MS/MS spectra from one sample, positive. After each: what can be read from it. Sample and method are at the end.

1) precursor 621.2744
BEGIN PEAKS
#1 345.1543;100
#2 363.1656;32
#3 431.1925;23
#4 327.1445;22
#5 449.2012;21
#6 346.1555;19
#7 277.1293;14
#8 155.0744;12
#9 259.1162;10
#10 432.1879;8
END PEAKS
Tentative composition C28H45O15+. Retention 1016 s.
Peak assignments: 259.1162: C12H19O6+; 277.1293: C12H21O7+; 327.1445: C16H23O7+; 345.1543: C16H25O8+; 363.1656: C16H27O9+; 431.1925: C20H31O10+; 449.2012: C20H33O11+

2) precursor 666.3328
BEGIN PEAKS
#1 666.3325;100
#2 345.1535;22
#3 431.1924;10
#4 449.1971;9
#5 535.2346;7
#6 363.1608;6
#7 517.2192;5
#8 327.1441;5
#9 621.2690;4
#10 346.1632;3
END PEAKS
Likely formula C30H48O15 ([M+NH4]+, ion C30H52NO15+). This scan alone may not settle the call. Retention 1017 s.
Ranked candidates for C30H48O15 [M+NH4]+: CCOC(=O)CC(C)OC(=O)CC(C)OC(=O)CC(C)OC(=O)CC(C)OC(=O)CC(C)OC(=O)CC(C)OC(=O)CC(C)O (in silico) (14%); other (86%)
Peak assignments: 327.1441: C16H23O7+; 345.1535: C16H25O8+; 363.1608: C23H23O4+; 431.1924: C20H31O10+; 449.1971: C20H33O11+; 517.2192: C20H37O15+; 535.2346: C24H39O13+; 621.2690: C28H45O15+ (loss of C2H7N); 666.3325: precursor

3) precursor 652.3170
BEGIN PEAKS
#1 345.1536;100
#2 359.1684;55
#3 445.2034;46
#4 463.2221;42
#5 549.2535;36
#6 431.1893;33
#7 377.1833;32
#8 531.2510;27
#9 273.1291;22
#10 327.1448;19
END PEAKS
Ranked ion formulas (unconfirmed): C36H46NO10+ (score 0.10, explains 97%). Retention 1072 s.

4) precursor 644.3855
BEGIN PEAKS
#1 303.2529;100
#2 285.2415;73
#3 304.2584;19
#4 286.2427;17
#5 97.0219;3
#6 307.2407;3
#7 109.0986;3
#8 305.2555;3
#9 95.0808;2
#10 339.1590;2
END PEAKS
Tentative composition C29H58NO14+. Retention 1099 s.
Peak assignments: 285.2415: C17H33O3+; 303.2529: C17H35O4+

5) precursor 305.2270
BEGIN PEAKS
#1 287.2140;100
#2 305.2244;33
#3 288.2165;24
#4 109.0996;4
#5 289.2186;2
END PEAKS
Neutral losses: H2O to 287.2140. Ranked ion formulas (unconfirmed): C16H34O3P+ (score 0.48, explains 60%); C15H33N2O2S+ (score 0.44, explains 60%). Retention 1126 s.

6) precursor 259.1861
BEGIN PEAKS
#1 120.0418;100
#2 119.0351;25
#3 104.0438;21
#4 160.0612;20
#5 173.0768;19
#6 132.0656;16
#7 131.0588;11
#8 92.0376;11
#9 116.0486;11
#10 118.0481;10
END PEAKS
Unknown. Retention 1215 s.

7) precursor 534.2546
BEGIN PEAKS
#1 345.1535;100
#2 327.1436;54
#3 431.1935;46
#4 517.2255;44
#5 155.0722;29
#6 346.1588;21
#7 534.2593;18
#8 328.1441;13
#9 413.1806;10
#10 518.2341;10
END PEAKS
Neutral losses: NH3 to 517.2255. Retention 1224 s.

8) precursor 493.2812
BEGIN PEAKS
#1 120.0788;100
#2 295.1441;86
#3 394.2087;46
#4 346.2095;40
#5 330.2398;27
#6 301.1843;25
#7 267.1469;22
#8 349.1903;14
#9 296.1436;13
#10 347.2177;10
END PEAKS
Tentative composition C28H37N4O4+. Another ion of the same compound would help confirm this. Retention 1230 s.
Peak assignments: 295.1441: C18H19N2O2+; 301.1843: C13H25N4O4+; 346.2095: C19H28N3O3+; 394.2087: C23H28N3O3+ (loss of C5H9NO)

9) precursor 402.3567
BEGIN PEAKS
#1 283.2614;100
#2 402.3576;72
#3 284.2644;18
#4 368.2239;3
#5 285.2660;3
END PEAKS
Tentative composition C23H48NO4+. This scan alone may not settle the call. Retention 1252 s.
Ranked candidates for C23H48NO4 [M]+: 2-hexadecanoyloxyethyl-bis(2-hydroxyethyl)-methylazanium, CCCCCCCCCCCCCCCC(=O)OCC[N+](C)(CCO)CCO (30%); other (70%)
Peak assignments: 283.2614: C18H35O2+; 402.3576: precursor

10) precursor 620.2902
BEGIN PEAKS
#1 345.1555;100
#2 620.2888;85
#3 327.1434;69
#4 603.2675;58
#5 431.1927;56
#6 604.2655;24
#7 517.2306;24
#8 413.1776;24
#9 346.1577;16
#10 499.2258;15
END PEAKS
Tentative composition C28H46NO14+. Retention 1284 s.
Peak assignments: 327.1434: C16H23O7+; 345.1555: C16H25O8+; 413.1776: C20H29O9+; 431.1927: C20H31O10+; 517.2306: C24H37O12+; 603.2675: C28H43O14+ (loss of NH3); 604.2655: C27H42NO14+ (loss of CH4); 620.2888: precursor

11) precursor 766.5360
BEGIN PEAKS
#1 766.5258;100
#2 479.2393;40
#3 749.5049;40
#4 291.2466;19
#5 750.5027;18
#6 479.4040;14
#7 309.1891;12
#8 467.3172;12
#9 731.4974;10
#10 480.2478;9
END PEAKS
Neutral losses: NH3 to 749.5049, H2O + NH3 to 731.4974. Retention 1365 s.

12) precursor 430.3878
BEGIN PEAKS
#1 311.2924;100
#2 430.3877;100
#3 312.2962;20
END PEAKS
Tentatively bis(2-hydroxyethyl)-methyl-(2-octadecanoyloxyethyl)azanium, CCCCCCCCCCCCCCCCCC(=O)OCC[N+](C)(CCO)CCO or a related isomer (C25H52NO4, [M]+). Retention 1379 s.
Ranked candidates: bis(2-hydroxyethyl)-methyl-(2-octadecanoyloxyethyl)azanium, CCCCCCCCCCCCCCCCCC(=O)OCC[N+](C)(CCO)CCO as [M]+ (62%); 2-(2-prop-2-enoxyethoxy)ethyl octadecanoate, C=CCOCCOCCOC(=O)CCCCCCCCCCCCCCCCC as [M+NH4]+ (4%); 2-[2-[2-(methylamino)ethoxy]ethoxy]ethyl octadecanoate, CCCCCCCCCCCCCCCCCC(=O)OCCOCCOCCNC as [M+H]+ (3%); other (31%)
Peak assignments: 311.2924: C20H39O2+; 430.3877: precursor

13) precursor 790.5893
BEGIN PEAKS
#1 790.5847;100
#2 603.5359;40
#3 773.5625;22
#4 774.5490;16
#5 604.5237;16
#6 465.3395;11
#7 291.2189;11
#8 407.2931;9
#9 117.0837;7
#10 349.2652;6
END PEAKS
Neutral losses: NH3 to 773.5625. Retention 1381 s.

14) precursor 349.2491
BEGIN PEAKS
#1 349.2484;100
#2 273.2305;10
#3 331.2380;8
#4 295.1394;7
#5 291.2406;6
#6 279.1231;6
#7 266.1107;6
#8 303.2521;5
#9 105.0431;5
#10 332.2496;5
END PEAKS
Neutral losses: H2O to 331.2380. Retention 1384 s.

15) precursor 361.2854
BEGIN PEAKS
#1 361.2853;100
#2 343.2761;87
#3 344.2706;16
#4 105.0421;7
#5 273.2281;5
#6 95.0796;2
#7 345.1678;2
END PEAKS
Neutral losses: H2O to 343.2761. Ranked ion formulas (unconfirmed): C22H37N2O2+ (score 0.80, explains 35%). The first would be C22H36N2O2 as [M+H]+. Retention 1404 s.

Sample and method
The study covers: Salinispora, Pseudomonas stutzeri, Pseudomonas plecoglossicida, Bacillus velezensis
Acquired on: micrOTOF-Q II
Study design: Marine bacterial isolates were grown in A1 liquid medium and extracted with ethyl acetate for molecular networking. The runs cover different isolates plus a medium control.
Preparation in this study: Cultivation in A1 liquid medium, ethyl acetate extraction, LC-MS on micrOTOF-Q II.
Sample metadata: extract: ethyl acetate; material: culture extract; medium: A1 liquid medium
Title: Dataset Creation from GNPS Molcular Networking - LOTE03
